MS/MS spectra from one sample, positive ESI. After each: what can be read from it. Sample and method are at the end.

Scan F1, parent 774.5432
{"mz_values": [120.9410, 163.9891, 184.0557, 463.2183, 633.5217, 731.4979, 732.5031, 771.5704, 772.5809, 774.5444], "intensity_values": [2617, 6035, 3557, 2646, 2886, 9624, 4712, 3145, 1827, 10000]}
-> Tentatively the lipid PE O-38:5 (C43H78NO7P, [M+Na]+). This ion alone may not settle the call. RT = 626 s.
Annotated peaks: m/z 774.5444 C43H78NNaO7P+ (precursor); m/z 731.4979 C41H73NaO7P+; m/z 633.5217 C41H70NaO3+

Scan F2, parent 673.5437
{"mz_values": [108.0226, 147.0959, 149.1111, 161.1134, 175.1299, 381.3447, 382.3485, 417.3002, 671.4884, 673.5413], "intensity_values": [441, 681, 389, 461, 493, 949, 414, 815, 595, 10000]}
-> Tentative composition C42H73O6+. This scan alone may not settle the call. RT = 629 s

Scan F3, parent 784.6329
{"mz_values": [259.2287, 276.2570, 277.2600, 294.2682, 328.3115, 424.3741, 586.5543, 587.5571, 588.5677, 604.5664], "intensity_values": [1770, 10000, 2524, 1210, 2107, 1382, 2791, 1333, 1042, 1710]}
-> Precursor loses C6H12O6 to 604.5664. No formula scored well. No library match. RT = 630 s

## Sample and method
Source: Sarcophyton glaucum
Instrument: maXis
Preparation in this study: Dried coral extracted with dichloromethane-methanol (1:1); internal standard added; reverse-phase C18 LC, ESI positive, maXis QTOF.
Genotype: clade F
Extract: dichloromethane-methanol (1:1)
Method: C18 reverse phase, ESI positive, maXis
Material: soft coral tissue, dried
Latitude and longitude as deposited: 7.18 N, 134.36 E
Dataset: Sarcophyton coral samples from Palau
Keywords: coral
Accession: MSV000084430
